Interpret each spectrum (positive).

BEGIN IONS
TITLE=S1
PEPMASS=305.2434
93.069 29 C7H9+
95.084 38 C7H11+
111.117 27 C8H15+ (C12H18O2 lost)
135.080 27 C9H11O+ (C11H22O lost)
149.094 46 C10H13O+ (C10H20O lost)
156.088 31
165.128 34 C11H17O+ (C9H16O lost)
167.106 34 C10H15O2+ (C10H18 lost)
180.107 65
305.244 999 precursor
END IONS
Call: Tentative composition C20H33O2+. A better scan would help confirm this. RT = 629 s

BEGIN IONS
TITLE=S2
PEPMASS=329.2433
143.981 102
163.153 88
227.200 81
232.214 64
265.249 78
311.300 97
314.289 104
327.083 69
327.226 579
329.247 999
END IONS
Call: Tentative composition C20H34NaO2+. Another ion of the same compound would help confirm this. RT = 629 s

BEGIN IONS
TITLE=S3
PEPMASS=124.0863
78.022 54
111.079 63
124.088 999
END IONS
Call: Tentative composition C6H10N3+. A better scan would help confirm this. RT = 634 s.
Structure candidates for C6H9N3 [M+H]+, most likely first: benzene-1,3,5-triamine, Nc1cc(N)cc(N)c1 0.10; none of these 0.90

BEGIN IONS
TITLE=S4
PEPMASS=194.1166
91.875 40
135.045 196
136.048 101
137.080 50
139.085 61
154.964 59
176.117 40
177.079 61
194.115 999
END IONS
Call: Tentative composition C11H16NO2+. RT = 637 s

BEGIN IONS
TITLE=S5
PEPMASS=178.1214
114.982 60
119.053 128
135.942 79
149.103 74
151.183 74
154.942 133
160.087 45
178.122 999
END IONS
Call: Ion formula C11H16NO+; adduct and structure open. A better scan would help confirm this. RT = 638 s

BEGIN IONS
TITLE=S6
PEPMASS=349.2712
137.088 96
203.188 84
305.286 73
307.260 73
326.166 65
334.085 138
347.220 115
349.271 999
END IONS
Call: Ion formula C20H38NaO3+; adduct and structure open. Another ion of the same compound would help confirm this. RT = 639 s

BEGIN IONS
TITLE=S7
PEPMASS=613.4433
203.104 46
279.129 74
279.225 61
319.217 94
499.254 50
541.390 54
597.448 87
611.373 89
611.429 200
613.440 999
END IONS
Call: Tentative composition C38H61O6+. A better scan would help confirm this. RT = 640 s

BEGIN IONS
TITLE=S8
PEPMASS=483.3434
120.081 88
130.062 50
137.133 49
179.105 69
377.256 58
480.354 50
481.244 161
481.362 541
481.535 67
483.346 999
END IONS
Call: By mass alone: 137.133 C10H17+. RT = 644 s

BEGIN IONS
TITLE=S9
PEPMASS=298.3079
85.101 21
98.105 17
165.165 17
241.118 29
256.200 23
256.262 999 C16H34NO+ (C3H6 lost)
257.267 101
258.270 30
265.126 32
298.310 188 precursor
END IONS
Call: Likely formula C19H39NO ([M+H]+, ion C19H40NO+). Likely class: Fatty Acyls. A better scan would help confirm this. RT = 645 s.
Structure candidates for C19H39NO [M+H]+, most likely first: Palmitoylisopropylamide, CCCCCCCCCCCCCCCC(=O)NC(C)C 0.30; Hexadecanoic acid propylamide, CCCCCCCCCCCCCCCC(=O)NCCC 0.03; none of these 0.67

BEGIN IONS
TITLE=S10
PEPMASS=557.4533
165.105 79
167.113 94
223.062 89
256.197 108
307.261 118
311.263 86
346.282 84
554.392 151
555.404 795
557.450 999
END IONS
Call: Tentative composition C36H61O4+. A better scan would help confirm this. RT = 647 s

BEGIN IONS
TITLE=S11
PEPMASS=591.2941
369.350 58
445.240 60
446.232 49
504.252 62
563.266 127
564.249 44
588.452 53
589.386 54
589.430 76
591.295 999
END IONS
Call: Losses from the precursor: C2H4 to 563.266, C6H10O4 to 445.240. RT = 649 s

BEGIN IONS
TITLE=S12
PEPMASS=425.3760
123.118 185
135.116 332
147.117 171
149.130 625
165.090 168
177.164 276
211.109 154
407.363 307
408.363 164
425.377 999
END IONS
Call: Tentative composition C30H49O+. RT = 653 s

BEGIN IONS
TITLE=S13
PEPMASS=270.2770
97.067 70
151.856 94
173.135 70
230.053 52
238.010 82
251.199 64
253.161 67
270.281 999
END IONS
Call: Ion formula C17H36NO+; adduct and structure open. A better scan would help confirm this. RT = 653 s

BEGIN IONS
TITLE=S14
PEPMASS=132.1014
86.097 993 C5H12N+ (CH2O2 lost)
87.100 91
93.002 33
97.012 36
111.019 99
115.962 72
120.971 28
121.020 38
121.956 31
132.101 999 precursor
END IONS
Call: Likely formula C6H13NO2 ([M+H]+, ion C6H14NO2+). Likely class: Carboxylic acids and derivatives. A better scan would help confirm this. RT = 656 s.
Structure candidates for C6H13NO2 [M+H]+, most likely first: Leucine, CC(C)CC(N)C(=O)O 0.47; Isoleucine, CCC(C)C(N)C(=O)O 0.06; none of these 0.47

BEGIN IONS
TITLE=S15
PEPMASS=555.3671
133.101 126 C10H13+
182.058 117
197.080 999 C10H13O4+
198.083 195
231.096 121
237.186 102 C15H25O2+
537.351 121 C34H49O5+ (H2O lost)
553.379 191
553.435 116
555.365 781 precursor
END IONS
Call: Tentative composition C34H51O6+. A better scan would help confirm this. RT = 656 s

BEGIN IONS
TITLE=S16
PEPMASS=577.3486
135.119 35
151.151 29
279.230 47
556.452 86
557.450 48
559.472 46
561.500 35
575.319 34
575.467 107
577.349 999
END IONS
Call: Tentative composition C34H50NaO6+. Another ion of the same compound would help confirm this. RT = 658 s

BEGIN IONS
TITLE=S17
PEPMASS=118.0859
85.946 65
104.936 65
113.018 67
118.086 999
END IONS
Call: Tentative composition C5H12NO2+. RT = 664 s

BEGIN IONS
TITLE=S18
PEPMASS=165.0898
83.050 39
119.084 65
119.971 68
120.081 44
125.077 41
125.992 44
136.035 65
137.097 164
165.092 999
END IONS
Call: Losses from the precursor: CH2O2 to 119.084. RT = 665 s

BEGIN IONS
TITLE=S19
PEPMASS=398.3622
81.072 129
86.097 814 C5H12N+
132.102 999 C6H14NO2+
149.132 114 C11H17+
215.181 129
236.994 125
251.161 144
345.270 125
352.354 144 C23H46NO+ (CH2O2 lost)
398.361 496 precursor
END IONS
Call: Tentatively 4-methyl-2-(octadecanoylamino)pentanoic acid, CCCCCCCCCCCCCCCCCC(=O)NC(CC(C)C)C(=O)O or a related isomer (C24H47NO3, [M+H]+). Likely class: Carboxylic acids and derivatives. RT = 666 s.
Structure candidates for C24H47NO3 [M+H]+, most likely first: 4-methyl-2-(octadecanoylamino)pentanoic acid, CCCCCCCCCCCCCCCCCC(=O)NC(CC(C)C)C(=O)O 0.19; none of these 0.81

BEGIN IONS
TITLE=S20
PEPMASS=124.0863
80.049 30 C5H6N+ (CH4N2 lost)
109.076 27
124.086 999 precursor
END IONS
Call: Likely formula C6H9N3 ([M+H]+, ion C6H10N3+). A better scan would help confirm this. RT = 667 s.
Structure candidates for C6H9N3 [M+H]+, most likely first: benzene-1,3,5-triamine, Nc1cc(N)cc(N)c1 0.22; benzene-1,2,4-triamine, Nc1ccc(N)c(N)c1 0.05; none of these 0.73

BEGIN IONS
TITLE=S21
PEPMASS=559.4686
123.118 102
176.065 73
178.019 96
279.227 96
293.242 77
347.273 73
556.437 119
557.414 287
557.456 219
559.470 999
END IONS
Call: Tentative composition C36H63O4+. A better scan would help confirm this. RT = 668 s

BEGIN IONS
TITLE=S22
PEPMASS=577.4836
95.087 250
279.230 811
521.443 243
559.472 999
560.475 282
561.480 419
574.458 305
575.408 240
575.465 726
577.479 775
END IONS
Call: Tentative composition C36H65O5+. A better scan would help confirm this. RT = 672 s

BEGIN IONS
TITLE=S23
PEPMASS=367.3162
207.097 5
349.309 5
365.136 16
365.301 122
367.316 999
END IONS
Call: Tentative composition C21H44NaO3+. Another ion of the same compound would help confirm this. RT = 672 s

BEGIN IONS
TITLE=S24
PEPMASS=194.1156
89.057 139
95.084 124 C7H11+ (C4H5NO2 lost)
135.042 537 C8H7O2+ (C3H9N lost)
149.941 55
154.957 80
165.070 129
165.110 89
194.118 999 precursor
END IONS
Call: Tentative composition C11H16NO2+. A better scan would help confirm this. RT = 675 s

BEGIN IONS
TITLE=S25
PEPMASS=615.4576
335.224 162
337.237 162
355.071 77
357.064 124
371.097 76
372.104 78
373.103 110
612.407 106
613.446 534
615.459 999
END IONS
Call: Tentative composition C36H64NaO6+. A better scan would help confirm this. RT = 679 s

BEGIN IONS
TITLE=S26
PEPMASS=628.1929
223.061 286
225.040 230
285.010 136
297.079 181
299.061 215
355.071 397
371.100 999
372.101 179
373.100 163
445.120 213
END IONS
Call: Likely siloxane background ion. RT = 680 s

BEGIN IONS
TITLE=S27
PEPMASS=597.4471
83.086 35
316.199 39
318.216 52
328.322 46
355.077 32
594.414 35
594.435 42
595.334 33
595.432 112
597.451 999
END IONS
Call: Tentative composition C38H61O5+. A better scan would help confirm this. RT = 681 s

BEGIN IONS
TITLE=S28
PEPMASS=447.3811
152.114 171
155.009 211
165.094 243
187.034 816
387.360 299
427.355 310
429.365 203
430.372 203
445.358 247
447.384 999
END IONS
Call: Tentative composition C29H51O3+. Much of the strong signal is not assigned to this ion. RT = 686 s

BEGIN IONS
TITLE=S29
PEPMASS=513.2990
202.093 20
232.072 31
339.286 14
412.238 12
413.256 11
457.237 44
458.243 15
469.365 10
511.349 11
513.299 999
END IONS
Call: Losses from the precursor: C4H8 to 457.237. RT = 688 s

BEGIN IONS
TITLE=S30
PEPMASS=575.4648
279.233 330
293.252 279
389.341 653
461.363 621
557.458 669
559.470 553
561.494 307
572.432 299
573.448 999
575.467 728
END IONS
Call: Tentative composition C36H63O5+. RT = 688 s

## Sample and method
Sample origin: Mus musculus
Instrument: maXis
Antibiotics: none
Treatment: high-fat diet
Health: FVB, NASH driven HCC
Time: 5 months
Strain: C57Bl/6
Extract: ethanol-water (9:1)
Material: feces
Method: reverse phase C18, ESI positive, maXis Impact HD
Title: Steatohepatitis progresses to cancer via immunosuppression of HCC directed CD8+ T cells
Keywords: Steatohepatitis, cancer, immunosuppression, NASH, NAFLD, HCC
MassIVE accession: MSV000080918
